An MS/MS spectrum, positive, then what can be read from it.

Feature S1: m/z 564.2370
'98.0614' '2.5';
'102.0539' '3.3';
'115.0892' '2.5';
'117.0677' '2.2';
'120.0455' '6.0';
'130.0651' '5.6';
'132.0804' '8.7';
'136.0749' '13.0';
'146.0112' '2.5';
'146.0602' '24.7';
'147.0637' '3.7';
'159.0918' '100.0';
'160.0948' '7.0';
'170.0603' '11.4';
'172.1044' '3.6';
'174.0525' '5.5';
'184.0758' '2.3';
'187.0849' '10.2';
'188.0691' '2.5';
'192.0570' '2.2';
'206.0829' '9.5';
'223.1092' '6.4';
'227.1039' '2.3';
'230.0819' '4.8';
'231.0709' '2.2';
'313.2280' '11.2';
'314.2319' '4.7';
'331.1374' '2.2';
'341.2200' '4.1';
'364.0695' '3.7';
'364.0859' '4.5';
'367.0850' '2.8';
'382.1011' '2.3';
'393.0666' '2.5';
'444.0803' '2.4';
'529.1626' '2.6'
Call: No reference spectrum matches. No confident formula. Small ions: 159.0918 C10H11N2+, 132.0804 C9H10N+, 130.0651 C9H8N+. Commonly read as 159.0918 (tryptophan immonium), though other structures fit. It comes off at 5.1 min.

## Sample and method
Species: Homo sapiens
Mass spectrometer: maXis
Study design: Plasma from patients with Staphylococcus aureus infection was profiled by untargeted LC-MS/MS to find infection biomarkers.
Run details: material: plasma
Data set: S aureus infection biomarkers
